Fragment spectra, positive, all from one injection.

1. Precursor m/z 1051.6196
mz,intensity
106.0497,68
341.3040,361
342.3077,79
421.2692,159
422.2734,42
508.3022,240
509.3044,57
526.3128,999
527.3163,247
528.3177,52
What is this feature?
Ion formula C48H97N2O18P2+; adduct and structure open. Much of the strong signal is not assigned to this ion. RT = 428 s

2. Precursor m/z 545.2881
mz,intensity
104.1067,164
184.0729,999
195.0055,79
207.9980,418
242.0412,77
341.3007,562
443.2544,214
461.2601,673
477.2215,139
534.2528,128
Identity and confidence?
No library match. No confident formula. Neutral losses: C5H8 to 477.2215. Fragments with one fitting formula: 104.1067 C5H14NO+. Possible markers: 104.1067 (choline). RT = 430 s

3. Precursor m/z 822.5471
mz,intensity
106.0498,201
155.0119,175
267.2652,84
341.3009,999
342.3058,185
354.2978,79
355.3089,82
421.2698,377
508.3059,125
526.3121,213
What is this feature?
Best ion formula, uncertain: C42H81NO12P+. RT = 431 s

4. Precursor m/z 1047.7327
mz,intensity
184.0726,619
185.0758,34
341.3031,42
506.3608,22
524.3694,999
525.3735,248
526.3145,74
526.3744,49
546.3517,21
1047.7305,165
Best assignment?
Main product ions: 341.3031 C21H41O3+, 184.0726 C5H15NO4P+. Best ion formula, uncertain: C52H109N2O14P2+. Much of the strong signal is not assigned to this ion. RT = 436 s

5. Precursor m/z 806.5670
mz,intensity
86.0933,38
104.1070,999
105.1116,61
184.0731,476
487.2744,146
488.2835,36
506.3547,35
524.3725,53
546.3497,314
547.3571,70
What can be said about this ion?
C46H81NO8P+; most likely C46H80NO8P as [M+H]+. No structure assigned. Class: Glycerophospholipids. A better scan would help confirm this. RT = 441 s

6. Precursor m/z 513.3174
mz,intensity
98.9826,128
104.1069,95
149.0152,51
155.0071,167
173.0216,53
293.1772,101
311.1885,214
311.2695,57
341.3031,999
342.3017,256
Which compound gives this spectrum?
Assigned ions: 341.3031 C21H41O3+, 98.9826 H4O4P+. A weak lead: LPG 18:0, C24H49O9P, [M+H]+. RT = 456 s

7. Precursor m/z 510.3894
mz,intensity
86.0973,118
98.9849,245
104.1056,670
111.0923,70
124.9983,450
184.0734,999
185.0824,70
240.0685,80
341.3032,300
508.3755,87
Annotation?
Fragments: 341.3032 C21H41O3+, 184.0734 C5H15NO4P+, 124.9983 C2H6O4P+, 104.1056 C5H14NO+. Likely the lipid LPC O-18:0 (C26H56NO6P, [M+H]+). RT = 460 s

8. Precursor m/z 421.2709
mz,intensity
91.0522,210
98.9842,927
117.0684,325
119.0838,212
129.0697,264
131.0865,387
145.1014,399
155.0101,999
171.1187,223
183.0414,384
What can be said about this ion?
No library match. No confident formula. Fragments with one fitting formula: 145.1014 C11H13+, 129.0697 C10H9+. RT = 460 s

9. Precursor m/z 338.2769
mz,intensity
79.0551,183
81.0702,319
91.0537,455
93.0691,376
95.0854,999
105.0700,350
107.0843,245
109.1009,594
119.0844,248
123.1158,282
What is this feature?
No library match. No confident formula. Fragments with one fitting formula: 109.1009 C8H13+, 105.0700 C8H9+, 95.0854 C7H11+, 93.0691 C7H9+, 91.0537 C7H7+. Possible markers: 91.0537 (benzyl or tropylium). RT = 464 s

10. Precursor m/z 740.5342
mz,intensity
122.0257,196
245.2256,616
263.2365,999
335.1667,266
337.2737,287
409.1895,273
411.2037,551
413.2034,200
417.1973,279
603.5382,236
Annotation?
Best ion formula, uncertain: C42H76O8P+. The selected precursor is its M+1 isotope peak. RT = 470 s

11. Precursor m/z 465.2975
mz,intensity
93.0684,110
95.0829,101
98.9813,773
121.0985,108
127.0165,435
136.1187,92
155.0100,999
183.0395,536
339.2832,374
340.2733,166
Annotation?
Best ion formula, uncertain: C23H46O7P+. A better scan would help confirm this. RT = 473 s

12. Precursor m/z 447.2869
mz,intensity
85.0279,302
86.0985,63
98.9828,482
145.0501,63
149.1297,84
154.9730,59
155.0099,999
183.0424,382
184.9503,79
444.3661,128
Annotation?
Likely the lipid LPA 20:1 (C23H45O7P, [M+H-H2O]+). RT = 473 s

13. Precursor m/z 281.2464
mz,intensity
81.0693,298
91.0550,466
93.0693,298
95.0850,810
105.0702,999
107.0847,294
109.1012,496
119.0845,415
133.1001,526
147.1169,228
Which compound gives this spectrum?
A weak lead: FA 18:2, C18H32O2, [M+H]+. A better scan would help confirm this. RT = 498 s

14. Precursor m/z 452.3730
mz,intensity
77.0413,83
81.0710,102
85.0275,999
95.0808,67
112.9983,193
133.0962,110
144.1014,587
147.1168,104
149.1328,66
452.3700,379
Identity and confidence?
Ion formula C27H50NO4+; adduct and structure open. A better scan would help confirm this. RT = 517 s

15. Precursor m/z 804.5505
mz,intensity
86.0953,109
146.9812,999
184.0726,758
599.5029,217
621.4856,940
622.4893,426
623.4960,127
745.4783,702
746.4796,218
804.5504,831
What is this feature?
Peaks explained: 745.4783 C41H71NaO8P+, 146.9812 C2H5NaO4P+, 86.0953 C5H12N+. A weak lead: PC 36:4, C44H80NO8P, [M+Na]+. RT = 521 s

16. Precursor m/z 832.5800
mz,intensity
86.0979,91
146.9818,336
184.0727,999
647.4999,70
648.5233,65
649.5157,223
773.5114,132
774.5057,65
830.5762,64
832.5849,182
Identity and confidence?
C48H83NO8P+; most likely C48H82NO8P as [M+H]+. No structure assigned. Class: Glycerophospholipids. RT = 527 s

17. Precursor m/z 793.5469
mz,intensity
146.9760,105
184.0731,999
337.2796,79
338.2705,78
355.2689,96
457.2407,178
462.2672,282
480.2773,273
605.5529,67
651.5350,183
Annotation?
Fragments: 355.2689 C16H40N2O4P+, 184.0731 C5H15NO4P+. Best ion formula, uncertain: C44H78N2O8P+. RT = 531 s

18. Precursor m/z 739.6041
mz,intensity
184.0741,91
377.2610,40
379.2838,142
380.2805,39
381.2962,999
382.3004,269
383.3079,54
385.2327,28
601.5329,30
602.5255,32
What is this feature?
Best ion formula, uncertain: C42H84NaO8+. A better scan would help confirm this. RT = 537 s

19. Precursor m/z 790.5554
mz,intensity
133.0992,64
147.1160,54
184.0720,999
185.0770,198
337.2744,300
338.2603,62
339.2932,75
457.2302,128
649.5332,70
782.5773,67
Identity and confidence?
Best ion formula, uncertain: C42H81NO10P+. Class: Glycerophospholipids. RT = 550 s

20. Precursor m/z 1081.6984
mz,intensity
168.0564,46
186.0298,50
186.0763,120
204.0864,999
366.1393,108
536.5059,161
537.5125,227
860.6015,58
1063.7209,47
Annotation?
Main product ions: 366.1393 C14H24NO10+, 204.0864 C8H14NO5+, 186.0763 C8H12NO4+. Tentatively GA2 t18:0/16:1, CCCCCCCCCC=CCCCCC(=O)NC(COC1OC(CO)C(OC2OC(CO)C(OC3OC(CO)C(O)C(O)C3NC(C)=O)C(O)C2O)C(O)C1O)C(O)C(O)CCCCCCCCCCCCCC or a related isomer (C54H100N2O19, [M+H]+). Class: Sphingolipids. RT = 577 s

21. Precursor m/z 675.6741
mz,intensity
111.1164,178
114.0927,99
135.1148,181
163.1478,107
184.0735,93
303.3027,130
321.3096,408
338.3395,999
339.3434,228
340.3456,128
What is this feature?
Best ion formula, uncertain: C44H87N2O2+. A better scan would help confirm this. RT = 580 s

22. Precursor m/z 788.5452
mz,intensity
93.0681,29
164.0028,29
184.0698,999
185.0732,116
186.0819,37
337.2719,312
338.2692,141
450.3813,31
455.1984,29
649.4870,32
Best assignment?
Ion formula C42H79NO10P+; adduct and structure open. RT = 581 s

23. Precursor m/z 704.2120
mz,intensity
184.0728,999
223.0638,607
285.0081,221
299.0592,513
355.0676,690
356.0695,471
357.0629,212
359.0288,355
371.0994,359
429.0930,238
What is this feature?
Likely siloxane background ion. RT = 584 s

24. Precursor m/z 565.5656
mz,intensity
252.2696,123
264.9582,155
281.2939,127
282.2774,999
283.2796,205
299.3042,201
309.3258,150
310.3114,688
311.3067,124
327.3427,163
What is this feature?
Likely N-[2-(hexadecanoylamino)ethyl]octadecanamide, CCCCCCCCCCCCCCCCCC(=O)NCCNC(=O)CCCCCCCCCCCCCCC or a close isomer (C36H72N2O2, [M+H]+). RT = 585 s.
Ranked candidates for C36H72N2O2 [M+H]+: N-[2-(hexadecanoylamino)ethyl]octadecanamide, CCCCCCCCCCCCCCCCCC(=O)NCCNC(=O)CCCCCCCCCCCCCCC (0.71) | none of these (0.29)

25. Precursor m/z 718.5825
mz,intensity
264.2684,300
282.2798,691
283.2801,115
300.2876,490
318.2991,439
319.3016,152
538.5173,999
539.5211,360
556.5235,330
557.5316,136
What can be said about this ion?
C40H80NO9+; most likely C40H79NO9 as [M+H]+. No structure assigned. A better scan would help confirm this. RT = 605 s

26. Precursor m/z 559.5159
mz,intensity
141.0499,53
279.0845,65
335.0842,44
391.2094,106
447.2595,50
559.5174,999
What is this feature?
Best ion formula, uncertain: C34H68N2NaO2+. This ion alone may not settle the call. RT = 615 s

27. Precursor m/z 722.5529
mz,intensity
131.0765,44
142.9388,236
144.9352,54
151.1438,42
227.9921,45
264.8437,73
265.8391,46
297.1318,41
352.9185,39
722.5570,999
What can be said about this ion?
Ion formula C40H77NNaO8+; adduct and structure open. This ion alone may not settle the call. RT = 635 s

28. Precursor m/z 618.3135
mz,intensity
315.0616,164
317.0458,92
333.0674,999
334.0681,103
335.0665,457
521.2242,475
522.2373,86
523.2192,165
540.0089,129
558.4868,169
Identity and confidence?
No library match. Formula candidates: C29H48NO13+ (score 0.10, explains 62%). RT = 660 s

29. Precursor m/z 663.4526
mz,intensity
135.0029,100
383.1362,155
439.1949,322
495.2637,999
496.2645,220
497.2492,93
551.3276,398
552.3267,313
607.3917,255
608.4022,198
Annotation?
Peaks explained: 607.3917 C38H56O4P+, 551.3276 C34H48O4P+, 495.2637 C30H40O4P+, 383.1362 C22H24O4P+. Likely Tris(2,4-di-tert-butylphenyl)phosphate, CC(C)(C)c1ccc(OP(=O)(Oc2ccc(C(C)(C)C)cc2C(C)(C)C)Oc2ccc(C(C)(C)C)cc2C(C)(C)C)c(C(C)(C)C)c1 (C42H63O4P, [M+H]+). Class: Organic phosphoric acids and derivatives. RT = 709 s.
Ranked candidates for C42H63O4P [M+H]+: Tris(2,4-di-tert-butylphenyl)phosphate, CC(C)(C)c1ccc(OP(=O)(Oc2ccc(C(C)(C)C)cc2C(C)(C)C)Oc2ccc(C(C)(C)C)cc2C(C)(C)C)c(C(C)(C)C)c1 (0.81) | none of these (0.19)

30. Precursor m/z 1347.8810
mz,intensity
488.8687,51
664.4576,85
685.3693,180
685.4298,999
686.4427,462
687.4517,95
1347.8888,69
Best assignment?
Ion formula C84H126NaO8P2+; adduct and structure open. This ion alone may not settle the call. Much of the strong signal is not assigned to this ion. RT = 709 s

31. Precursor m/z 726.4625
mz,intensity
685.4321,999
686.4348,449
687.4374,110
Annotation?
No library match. Formula candidates: C35H68NO14+ (score 0.12, explains 90%). RT = 709 s

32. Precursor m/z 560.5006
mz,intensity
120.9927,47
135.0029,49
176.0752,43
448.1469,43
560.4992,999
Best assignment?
Best ion formula, uncertain: C34H67NNaO3+. A better scan would help confirm this. RT = 720 s

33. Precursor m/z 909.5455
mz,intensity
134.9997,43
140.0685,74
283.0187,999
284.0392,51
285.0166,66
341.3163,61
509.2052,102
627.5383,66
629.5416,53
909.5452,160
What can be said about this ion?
Likely the lipid PI 38:4 (C47H83O13P, [M+Na]+). RT = 793 s

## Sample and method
Sample origin: Mus musculus
Acquired on: maXis
Method: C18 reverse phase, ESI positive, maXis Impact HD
Health: healthy
Background: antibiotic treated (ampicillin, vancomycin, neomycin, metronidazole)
Treatment: vehicle gavage
Material: duodenum
Extract: methanol-water (7:3)
Study: Antibiotic Mice All Tissue
